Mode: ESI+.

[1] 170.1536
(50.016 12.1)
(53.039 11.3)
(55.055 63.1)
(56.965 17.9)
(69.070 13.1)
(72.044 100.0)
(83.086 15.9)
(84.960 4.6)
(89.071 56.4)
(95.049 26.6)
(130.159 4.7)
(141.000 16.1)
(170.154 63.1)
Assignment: C10H20NO+; most likely C10H19NO as [M+H]+. No structure assigned. Confidence 0.79. It comes off at 126 s.
Peaks:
170.154: C10H20NO+ precursor
83.086: C6H11+ (loss of C4H9NO)
72.044: C3H6NO+ (loss of C7H14)
69.070: C5H9+
55.055: C4H7+
53.039: C4H5+
50.016: C4H2+•

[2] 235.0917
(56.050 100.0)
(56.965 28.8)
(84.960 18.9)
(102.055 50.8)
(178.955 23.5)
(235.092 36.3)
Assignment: C8H15N2O6+; most likely C8H14N2O6 as [M+H]+. No structure assigned. Confidence 0.90. It comes off at 126 s.
Peaks:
235.092: C8H15N2O6+ precursor
102.055: C4H8NO2+
56.050: C3H6N+
Structure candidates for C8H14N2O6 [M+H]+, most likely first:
Ethylenediaminetriacetic acid, O=C(O)CNCCN(CC(=O)O)CC(=O)O, p=40%
CC(NC(CC(=O)O)C(=O)O)C(N)C(=O)O, p=8%
2-hydroxypropanoyl 2,5-diamino-5-oxopentaneperoxoate, CC(O)C(=O)OOC(=O)C(N)CCC(N)=O, p=4%
none of these, p=48%

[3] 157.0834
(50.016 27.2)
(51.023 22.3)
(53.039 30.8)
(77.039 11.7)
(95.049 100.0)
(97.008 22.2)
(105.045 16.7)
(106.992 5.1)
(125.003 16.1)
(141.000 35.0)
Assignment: Tentative composition C6H14NaO3+. The call may need more than this one scan. It comes off at 127 s.

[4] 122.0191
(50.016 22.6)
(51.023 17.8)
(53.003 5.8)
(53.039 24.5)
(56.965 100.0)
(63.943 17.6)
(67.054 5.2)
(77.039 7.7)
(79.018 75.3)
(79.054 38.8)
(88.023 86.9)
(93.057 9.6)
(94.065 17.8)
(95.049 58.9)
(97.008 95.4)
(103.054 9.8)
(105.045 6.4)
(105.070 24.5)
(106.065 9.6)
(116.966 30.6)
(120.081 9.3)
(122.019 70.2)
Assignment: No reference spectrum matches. No formula scored well. Fragments with one fitting formula: 77.039 C6H5+, 51.023 C4H3+. It comes off at 127 s.

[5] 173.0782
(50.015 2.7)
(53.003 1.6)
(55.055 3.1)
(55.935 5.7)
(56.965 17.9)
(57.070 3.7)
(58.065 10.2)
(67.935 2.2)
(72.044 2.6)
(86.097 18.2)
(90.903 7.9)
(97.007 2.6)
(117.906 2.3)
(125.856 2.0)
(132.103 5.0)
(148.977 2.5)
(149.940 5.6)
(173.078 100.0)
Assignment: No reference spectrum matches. No formula scored well. Fragments with one fitting formula: 57.070 C4H9+. It comes off at 128 s.

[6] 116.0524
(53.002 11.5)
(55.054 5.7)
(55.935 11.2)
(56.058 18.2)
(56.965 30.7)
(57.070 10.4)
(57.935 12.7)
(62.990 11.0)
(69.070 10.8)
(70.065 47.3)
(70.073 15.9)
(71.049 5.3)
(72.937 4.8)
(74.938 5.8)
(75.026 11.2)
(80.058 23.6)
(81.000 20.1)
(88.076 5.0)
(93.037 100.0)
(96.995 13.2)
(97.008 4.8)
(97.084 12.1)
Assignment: Reads as aluminium adduct ion (AlC3H9N2O+). A better scan would help confirm this. Confidence 0.73. It comes off at 128 s.

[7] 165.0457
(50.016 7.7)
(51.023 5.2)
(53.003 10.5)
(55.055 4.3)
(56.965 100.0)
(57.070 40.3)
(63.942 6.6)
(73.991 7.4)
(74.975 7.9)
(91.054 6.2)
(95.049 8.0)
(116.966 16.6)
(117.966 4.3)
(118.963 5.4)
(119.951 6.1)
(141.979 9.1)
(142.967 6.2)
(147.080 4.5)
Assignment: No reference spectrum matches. No formula scored well. Fragments with one fitting formula: 91.054 C7H7+, 51.023 C4H3+. It comes off at 129 s.

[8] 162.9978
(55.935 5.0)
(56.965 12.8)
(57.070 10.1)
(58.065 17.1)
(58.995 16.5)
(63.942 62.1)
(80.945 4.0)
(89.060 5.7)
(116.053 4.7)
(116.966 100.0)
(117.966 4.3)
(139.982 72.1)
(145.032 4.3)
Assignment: Likely inorganic or metal-containing ion. Confidence 0.80. It comes off at 130 s.

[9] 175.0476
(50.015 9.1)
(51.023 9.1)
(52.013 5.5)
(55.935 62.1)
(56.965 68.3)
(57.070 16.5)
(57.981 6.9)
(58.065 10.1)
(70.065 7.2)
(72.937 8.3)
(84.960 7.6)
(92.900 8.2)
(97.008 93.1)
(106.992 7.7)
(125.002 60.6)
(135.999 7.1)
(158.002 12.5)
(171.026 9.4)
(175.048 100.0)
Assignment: Composition C7H8N2NaO2+; not identified further. This ion alone may not settle the call. Some main peaks are unassigned, so the spectrum may be mixed. It comes off at 131 s.

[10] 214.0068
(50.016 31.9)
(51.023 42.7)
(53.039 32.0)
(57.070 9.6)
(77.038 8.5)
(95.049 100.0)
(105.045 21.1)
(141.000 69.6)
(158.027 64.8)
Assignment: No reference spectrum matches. No formula scored well. It comes off at 133 s.

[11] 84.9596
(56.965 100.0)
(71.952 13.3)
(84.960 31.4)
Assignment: Likely inorganic or metal-containing ion. Confidence 0.80. It comes off at 134 s.

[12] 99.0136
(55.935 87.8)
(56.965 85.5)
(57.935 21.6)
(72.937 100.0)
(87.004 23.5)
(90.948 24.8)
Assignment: Likely inorganic or metal-containing ion. Confidence 0.80. It comes off at 134 s.

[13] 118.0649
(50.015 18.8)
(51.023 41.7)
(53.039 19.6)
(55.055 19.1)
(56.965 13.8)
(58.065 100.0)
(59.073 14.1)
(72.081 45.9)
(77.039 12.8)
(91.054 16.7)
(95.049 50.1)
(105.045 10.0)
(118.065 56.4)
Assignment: Composition C8H8N+; not identified further. It comes off at 134 s.

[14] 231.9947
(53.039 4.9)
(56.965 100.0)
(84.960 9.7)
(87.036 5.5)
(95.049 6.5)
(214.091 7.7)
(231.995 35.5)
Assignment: Reads as calcium adduct ion (CaC12H4N2O+). Confidence 0.68. It comes off at 135 s.

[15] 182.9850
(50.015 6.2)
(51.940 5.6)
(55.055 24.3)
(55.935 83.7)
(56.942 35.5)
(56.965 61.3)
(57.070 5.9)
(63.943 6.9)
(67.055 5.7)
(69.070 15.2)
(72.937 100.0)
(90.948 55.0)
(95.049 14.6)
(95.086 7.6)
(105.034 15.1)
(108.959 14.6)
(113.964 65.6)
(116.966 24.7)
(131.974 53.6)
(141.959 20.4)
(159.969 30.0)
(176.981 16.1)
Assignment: Likely inorganic or metal-containing ion. Confidence 0.80. It comes off at 135 s.

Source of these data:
Organism: Homo sapiens
Instrument: Q Exactive
Clinical group: first episode psychosis
Material: plasma
Title: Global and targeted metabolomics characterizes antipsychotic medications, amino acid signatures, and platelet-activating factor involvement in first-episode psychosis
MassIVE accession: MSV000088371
